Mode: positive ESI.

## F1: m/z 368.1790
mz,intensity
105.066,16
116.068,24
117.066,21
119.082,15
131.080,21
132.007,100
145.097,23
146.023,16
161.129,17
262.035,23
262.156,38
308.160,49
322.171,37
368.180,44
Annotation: Mass differences fit CH2O2 to 322.171, C2H4O2 to 308.160. Small ions: 131.080 C5H11N2O2+. No confident formula. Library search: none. Eluted at 402 s.

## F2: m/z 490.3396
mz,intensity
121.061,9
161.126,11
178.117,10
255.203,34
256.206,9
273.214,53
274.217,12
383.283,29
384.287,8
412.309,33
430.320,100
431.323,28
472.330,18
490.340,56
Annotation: Mass differences fit H2O to 472.330, C2H4O2 to 430.320. No confident formula. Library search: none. Eluted at 404 s.

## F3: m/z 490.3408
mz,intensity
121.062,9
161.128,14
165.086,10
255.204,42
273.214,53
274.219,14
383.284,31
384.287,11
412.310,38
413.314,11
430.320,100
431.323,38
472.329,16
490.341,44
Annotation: Mass differences fit H2O to 472.329, C2H4O2 to 430.320. No confident formula. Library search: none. Eluted at 405 s.

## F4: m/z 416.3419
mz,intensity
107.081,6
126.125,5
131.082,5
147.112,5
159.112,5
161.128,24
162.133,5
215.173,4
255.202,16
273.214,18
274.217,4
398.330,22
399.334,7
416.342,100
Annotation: Mass differences fit H2O to 398.330. No confident formula. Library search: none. Eluted at 406 s.

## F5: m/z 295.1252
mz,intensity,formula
103.051,18,C3H7N2O2+
107.047,100,C2H7N2O3+
108.051,14,
121.062,96,C3H9N2O3+
122.063,9,
145.061,9,C5H9N2O3+
147.076,26,C5H11N2O3+
149.056,25,C4H9N2O4+
150.058,6,
168.098,9,
171.075,10,C7H11N2O3+
173.055,17,C6H9N2O4+
187.072,7,C7H11N2O4+
188.079,7,
Annotation: Ion formula probably C14H19N2O5+. (p = 0.65). Eluted at 406 s.

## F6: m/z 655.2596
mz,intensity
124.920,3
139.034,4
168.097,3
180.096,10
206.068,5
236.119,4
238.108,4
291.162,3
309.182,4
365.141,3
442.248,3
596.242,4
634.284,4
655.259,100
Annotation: Formula candidates: C32H39N4O11+ 0.11. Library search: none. Eluted at 419 s.

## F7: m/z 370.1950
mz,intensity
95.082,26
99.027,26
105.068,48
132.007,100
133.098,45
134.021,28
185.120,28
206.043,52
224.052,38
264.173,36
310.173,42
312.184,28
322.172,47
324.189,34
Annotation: Mass differences fit CH2O2 to 324.189, C2H4O2 to 310.173. No confident formula. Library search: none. Eluted at 422 s.

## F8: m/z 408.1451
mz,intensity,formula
180.074,2,
206.079,5,
207.084,3,
247.079,2,
255.202,2,
263.074,100,
264.077,19,
281.084,22,
282.086,5,
291.069,16,
309.079,17,
310.082,3,
362.141,5,C22H20NO4+ (CH2O2 lost)
408.144,4,C23H22NO6+ precursor
Annotation: Ion formula probably C23H22NO6+. (p = 0.51). Eluted at 424 s.

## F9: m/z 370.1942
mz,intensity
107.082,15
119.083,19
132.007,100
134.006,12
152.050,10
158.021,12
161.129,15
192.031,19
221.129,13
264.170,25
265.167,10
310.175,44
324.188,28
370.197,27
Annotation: Mass differences fit CH2O2 to 324.188, C2H4O2 to 310.175. No confident formula. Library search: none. Eluted at 429 s.

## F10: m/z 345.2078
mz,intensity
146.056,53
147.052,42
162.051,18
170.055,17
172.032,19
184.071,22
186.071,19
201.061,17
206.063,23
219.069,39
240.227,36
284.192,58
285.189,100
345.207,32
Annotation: Mass differences fit C2H4O2 to 285.189. No confident formula. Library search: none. Eluted at 438 s.

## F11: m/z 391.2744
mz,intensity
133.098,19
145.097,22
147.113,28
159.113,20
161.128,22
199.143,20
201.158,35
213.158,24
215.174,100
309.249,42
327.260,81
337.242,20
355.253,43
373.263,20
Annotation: Mass differences fit H2O to 373.263, 2 H2O to 355.253, 3 H2O to 337.242, CH2O2 + H2O to 327.260. Formula candidates: C18H39N4O3S+ 0.09. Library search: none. Eluted at 444 s.

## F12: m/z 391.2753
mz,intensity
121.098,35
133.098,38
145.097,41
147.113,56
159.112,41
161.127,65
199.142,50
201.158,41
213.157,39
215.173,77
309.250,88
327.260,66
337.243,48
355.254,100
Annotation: Mass differences fit 2 H2O to 355.254, 3 H2O to 337.243, CH2O2 + H2O to 327.260. No confident formula. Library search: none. Eluted at 453 s.

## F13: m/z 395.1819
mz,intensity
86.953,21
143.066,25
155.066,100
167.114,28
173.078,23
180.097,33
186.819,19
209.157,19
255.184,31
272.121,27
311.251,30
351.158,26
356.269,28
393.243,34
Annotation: No confident formula. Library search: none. Eluted at 457 s.

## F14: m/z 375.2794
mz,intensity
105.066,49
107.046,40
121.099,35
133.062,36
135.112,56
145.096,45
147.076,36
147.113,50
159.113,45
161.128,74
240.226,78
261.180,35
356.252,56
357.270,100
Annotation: Mass differences fit H2O to 357.270. No confident formula. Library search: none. Eluted at 470 s.

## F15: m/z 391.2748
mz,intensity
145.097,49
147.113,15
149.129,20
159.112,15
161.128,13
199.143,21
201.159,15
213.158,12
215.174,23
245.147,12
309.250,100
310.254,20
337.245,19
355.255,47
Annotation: Mass differences fit 2 H2O to 355.255, 3 H2O to 337.245. No confident formula. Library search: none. Eluted at 470 s.

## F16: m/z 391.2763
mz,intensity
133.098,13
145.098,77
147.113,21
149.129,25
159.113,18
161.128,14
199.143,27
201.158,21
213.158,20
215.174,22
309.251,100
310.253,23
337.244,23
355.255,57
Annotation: Mass differences fit 2 H2O to 355.255, 3 H2O to 337.244. No confident formula. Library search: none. Eluted at 471 s.

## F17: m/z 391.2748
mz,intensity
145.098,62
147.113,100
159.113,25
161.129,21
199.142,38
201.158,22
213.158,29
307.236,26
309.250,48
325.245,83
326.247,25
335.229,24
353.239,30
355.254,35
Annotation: Mass differences fit 2 H2O to 355.254. No confident formula. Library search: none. Eluted at 479 s.

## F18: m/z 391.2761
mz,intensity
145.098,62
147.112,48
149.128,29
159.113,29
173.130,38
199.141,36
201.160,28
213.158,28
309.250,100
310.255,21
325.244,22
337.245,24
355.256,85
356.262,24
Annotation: Mass differences fit 2 H2O to 355.256, 3 H2O to 337.245. No confident formula. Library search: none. Eluted at 483 s.

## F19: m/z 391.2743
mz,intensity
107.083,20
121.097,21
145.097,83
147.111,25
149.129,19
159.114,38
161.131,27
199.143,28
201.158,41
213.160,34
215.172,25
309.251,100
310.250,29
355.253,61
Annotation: Mass differences fit 2 H2O to 355.253. Small ions: 147.111 C6H15N2O2+. Formula candidates: C18H39N4O3S+ 0.24. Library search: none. Eluted at 499 s.

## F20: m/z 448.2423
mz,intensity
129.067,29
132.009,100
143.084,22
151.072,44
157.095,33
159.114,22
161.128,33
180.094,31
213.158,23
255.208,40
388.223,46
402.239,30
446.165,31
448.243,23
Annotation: Mass differences fit CH2O2 to 402.239, C2H4O2 to 388.223. No confident formula. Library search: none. Eluted at 500 s.

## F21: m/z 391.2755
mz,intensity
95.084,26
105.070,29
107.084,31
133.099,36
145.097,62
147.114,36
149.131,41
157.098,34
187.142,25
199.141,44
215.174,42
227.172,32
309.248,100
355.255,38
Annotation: Mass differences fit 2 H2O to 355.255. No confident formula. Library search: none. Eluted at 500 s.

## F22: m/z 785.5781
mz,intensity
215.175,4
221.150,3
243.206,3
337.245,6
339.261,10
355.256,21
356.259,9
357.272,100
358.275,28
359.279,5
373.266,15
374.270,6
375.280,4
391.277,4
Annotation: Ion formula probably C48H79O8+. The selected precursor is its M+2 isotope peak. Eluted at 506 s.

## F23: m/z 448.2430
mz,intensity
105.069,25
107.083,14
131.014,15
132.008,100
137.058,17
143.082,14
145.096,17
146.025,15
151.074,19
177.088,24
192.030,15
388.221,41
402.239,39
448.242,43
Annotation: Mass differences fit CH2O2 to 402.239, C2H4O2 to 388.221. Formula candidates: C23H34N3O6+ 0.64. If right, neutral C23H33N3O6, [M+H]+. Under C23H34N3O6+: fragment formulas: 402.239 C22H32N3O4+, 388.221 C21H30N3O4+, 192.030 C9H6NO4+, 177.088 C6H13N2O4+, 145.096 C6H13N2O2+, 143.082 C6H11N2O2+, 137.058 C3H9N2O4+, 107.083 C3H11N2O2+, 105.069 C8H9+. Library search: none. Eluted at 508 s.

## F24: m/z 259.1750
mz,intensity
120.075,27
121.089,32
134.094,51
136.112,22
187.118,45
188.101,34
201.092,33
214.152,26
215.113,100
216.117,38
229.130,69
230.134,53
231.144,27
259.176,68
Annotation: Mass differences fit C2H4 to 231.144, CH3NO to 214.152. No confident formula. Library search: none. Eluted at 515 s.

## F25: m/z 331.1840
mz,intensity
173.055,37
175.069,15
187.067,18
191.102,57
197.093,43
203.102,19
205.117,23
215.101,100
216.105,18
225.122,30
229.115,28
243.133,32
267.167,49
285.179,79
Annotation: Mass differences fit CH2O2 to 285.179, CH2O2 + H2O to 267.167. Formula candidates: C15H27N2O6+ 0.30. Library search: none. Eluted at 516 s.

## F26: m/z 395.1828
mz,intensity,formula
95.047,21,C4H8NaO+
107.083,21,
109.032,21,
109.097,23,
113.056,23,C4H10NaO2+
125.056,40,C5H10NaO2+
133.096,19,
145.097,21,
155.066,100,C6H12NaO3+
173.077,18,C6H14NaO4+
175.143,23,
211.145,24,
309.132,20,
353.170,30,C20H26NaO4+ (C2H2O lost)
Annotation: Ion formula probably C22H28NaO5+. Another ion of the same compound would help confirm this. (p = 0.57). Eluted at 524 s.

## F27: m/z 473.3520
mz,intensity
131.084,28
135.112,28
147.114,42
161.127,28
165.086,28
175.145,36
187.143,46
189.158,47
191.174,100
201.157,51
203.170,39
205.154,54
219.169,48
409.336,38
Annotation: Mass differences fit CH2O2 + H2O to 409.336. No confident formula. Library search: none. Eluted at 530 s.

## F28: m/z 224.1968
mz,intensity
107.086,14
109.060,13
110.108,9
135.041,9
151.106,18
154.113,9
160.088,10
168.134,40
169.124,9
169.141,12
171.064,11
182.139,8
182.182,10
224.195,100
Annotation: Mass differences fit C4H8 to 168.134. Small ions: 151.106 C5H15N2O3+. No confident formula. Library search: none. Eluted at 532 s.

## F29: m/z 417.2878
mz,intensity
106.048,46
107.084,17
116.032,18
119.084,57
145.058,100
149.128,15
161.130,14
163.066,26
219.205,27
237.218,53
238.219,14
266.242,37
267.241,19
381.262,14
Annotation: No confident formula. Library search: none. Eluted at 532 s.

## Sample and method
Sample origin: Homo sapiens
Instrument: maXis
Study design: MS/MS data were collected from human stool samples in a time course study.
Material: stool
Method: maXis instrument, MS/MS
Dataset: Human Stool Study from Human Stool
